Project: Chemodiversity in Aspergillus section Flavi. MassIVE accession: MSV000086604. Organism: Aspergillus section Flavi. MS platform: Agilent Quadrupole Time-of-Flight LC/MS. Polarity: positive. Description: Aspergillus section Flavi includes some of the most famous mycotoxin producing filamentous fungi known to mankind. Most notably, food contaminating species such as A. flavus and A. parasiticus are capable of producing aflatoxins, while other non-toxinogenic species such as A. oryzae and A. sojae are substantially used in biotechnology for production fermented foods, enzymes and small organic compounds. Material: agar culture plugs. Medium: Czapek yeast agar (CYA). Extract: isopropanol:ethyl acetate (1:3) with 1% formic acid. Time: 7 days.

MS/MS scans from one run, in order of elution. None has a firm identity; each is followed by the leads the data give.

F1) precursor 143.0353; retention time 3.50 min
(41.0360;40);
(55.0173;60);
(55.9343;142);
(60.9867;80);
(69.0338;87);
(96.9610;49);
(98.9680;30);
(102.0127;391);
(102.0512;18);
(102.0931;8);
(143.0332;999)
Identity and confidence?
Fragments with one fitting formula: 69.0338 C4H5O+, 55.0173 C3H3O+.

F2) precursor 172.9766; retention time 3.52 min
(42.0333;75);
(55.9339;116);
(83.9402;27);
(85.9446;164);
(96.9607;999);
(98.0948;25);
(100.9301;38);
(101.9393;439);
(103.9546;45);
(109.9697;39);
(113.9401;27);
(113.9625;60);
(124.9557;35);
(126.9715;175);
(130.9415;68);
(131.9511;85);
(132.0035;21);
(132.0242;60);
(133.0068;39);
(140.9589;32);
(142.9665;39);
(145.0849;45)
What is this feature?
Reads as inorganic or metal-containing ion. Estimated probability 0.80.

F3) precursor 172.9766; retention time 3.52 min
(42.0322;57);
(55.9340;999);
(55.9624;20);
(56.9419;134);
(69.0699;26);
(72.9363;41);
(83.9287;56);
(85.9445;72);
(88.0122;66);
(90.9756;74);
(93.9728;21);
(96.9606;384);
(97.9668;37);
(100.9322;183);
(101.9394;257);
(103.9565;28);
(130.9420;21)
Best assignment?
Reads as inorganic or metal-containing ion. Estimated probability 0.80.

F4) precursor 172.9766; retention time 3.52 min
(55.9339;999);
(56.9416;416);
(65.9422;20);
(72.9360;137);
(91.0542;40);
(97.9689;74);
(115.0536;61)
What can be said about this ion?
Reads as inorganic or metal-containing ion. Estimated probability 0.80.

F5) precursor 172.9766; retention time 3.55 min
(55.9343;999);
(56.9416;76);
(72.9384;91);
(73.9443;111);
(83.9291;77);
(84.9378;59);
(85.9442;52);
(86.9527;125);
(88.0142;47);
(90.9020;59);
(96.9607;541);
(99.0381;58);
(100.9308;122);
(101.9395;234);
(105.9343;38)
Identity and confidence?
Reads as inorganic or metal-containing ion. Estimated probability 0.80.

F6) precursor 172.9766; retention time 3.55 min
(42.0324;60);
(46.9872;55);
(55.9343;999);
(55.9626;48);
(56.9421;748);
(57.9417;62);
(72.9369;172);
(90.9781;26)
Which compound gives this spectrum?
Reads as inorganic or metal-containing ion. Estimated probability 0.80.

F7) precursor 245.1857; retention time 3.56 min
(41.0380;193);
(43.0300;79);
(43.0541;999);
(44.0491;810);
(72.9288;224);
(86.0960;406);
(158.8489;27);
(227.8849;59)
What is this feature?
[M+H]+ of C12H24N2O3; a weak lead is Leucylleucine, CC(C)CC(N)C(=O)NC(CC(C)C)C(=O)O or something close to it. Class: Carboxylic acids and derivatives. Estimated probability 0.69.
Candidates for C12H24N2O3 [M+H]+, with the chance of each: Leucylleucine, CC(C)CC(N)C(=O)NC(CC(C)C)C(=O)O: 69%; H-Leu-Ile-OH, CCC(C)C(NC(=O)C(N)CC(C)C)C(=O)O: 4%; none of these: 27%
Peak formulas, by exact mass: 41.0380 C3H5+; 43.0541 C3H7+; 44.0491 C2H6N+; 86.0960 C5H12N+

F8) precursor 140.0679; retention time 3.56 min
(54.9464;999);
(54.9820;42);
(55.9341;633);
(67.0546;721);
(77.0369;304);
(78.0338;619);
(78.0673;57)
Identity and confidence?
Ion formula probably C5H11NNaO2+. A better scan would help confirm this.

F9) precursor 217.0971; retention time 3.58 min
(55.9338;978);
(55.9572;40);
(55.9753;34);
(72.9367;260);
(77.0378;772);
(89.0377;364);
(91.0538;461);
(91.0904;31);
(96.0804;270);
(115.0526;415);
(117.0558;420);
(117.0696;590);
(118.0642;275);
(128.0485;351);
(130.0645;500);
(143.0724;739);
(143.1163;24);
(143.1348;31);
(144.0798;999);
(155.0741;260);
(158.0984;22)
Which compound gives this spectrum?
Ion C12H13N2O2+, likely [M+H]+ of C12H12N2O2; structure open. Estimated probability 0.90.
Peak formulas, by exact mass: 77.0378 C6H5+; 89.0377 C7H5+; 91.0538 C7H7+; 96.0804 C6H10N+; 117.0696 C9H9+; 118.0642 C8H8N+ (C4H5NO2 lost); 128.0485 C9H6N+ (C3H7NO2 lost); 130.0645 C9H8N+ (C3H5NO2 lost); 143.0724 C10H9N+•; 144.0798 C10H10N+ (C2H3NO2 lost)

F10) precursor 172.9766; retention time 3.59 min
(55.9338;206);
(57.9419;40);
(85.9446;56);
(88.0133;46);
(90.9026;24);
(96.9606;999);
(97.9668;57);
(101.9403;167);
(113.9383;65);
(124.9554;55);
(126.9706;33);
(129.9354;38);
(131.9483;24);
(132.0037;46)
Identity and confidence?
Reads as inorganic or metal-containing ion. Estimated probability 0.80.

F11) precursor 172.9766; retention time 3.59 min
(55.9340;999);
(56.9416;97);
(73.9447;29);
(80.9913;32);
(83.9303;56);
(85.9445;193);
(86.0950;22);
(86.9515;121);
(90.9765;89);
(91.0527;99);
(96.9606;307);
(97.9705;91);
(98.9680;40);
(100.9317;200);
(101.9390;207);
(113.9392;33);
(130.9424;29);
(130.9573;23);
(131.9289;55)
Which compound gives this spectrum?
Reads as inorganic or metal-containing ion. Estimated probability 0.80.

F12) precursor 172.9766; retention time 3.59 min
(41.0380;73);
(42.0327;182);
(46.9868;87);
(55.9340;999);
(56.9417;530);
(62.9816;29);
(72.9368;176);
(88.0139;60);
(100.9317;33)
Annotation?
Reads as inorganic or metal-containing ion. Estimated probability 0.80.

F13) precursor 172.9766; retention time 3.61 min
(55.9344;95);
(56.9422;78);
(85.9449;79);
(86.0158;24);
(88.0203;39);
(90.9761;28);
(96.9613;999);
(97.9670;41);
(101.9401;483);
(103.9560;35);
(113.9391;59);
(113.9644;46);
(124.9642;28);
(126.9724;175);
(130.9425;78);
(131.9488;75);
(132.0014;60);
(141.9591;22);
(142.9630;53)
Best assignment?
Reads as inorganic or metal-containing ion. Estimated probability 0.80.

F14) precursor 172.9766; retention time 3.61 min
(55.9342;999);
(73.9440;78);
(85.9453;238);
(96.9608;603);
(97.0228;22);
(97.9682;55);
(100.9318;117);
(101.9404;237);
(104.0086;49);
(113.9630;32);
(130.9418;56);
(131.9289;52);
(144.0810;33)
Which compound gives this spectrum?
Reads as inorganic or metal-containing ion. Estimated probability 0.80.

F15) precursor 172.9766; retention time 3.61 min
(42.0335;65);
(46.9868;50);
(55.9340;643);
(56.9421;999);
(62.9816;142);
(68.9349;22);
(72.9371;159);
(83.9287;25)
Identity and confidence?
Reads as inorganic or metal-containing ion. Estimated probability 0.80.

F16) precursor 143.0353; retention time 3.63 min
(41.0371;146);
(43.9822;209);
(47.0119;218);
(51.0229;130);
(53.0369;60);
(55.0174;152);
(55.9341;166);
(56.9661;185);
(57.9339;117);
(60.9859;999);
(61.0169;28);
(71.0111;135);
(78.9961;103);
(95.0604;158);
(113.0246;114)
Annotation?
Mass differences fit CH2O to 113.0246. Fragments with one fitting formula: 95.0604 C5H7N2+, 55.0174 C3H3O+, 51.0229 C4H3+.

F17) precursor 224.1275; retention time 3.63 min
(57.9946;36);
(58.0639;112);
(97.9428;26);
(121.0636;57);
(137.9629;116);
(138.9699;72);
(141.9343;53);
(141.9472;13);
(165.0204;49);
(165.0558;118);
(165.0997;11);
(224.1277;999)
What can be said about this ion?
The ion is C12H18NO3+. A better scan would help confirm this.

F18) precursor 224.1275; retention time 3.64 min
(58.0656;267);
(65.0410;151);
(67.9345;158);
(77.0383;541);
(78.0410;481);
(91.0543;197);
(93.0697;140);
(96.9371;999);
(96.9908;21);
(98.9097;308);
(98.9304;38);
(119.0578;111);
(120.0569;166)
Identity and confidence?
The ion is C12H18NO3+. A better scan would help confirm this. Some main peaks are unassigned, so the spectrum may be mixed.

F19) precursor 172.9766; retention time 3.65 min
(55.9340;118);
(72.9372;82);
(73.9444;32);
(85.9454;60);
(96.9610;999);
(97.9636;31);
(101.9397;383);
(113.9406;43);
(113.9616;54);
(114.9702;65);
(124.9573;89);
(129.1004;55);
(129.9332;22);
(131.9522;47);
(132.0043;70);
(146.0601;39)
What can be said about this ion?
Reads as inorganic or metal-containing ion. Estimated probability 0.80.
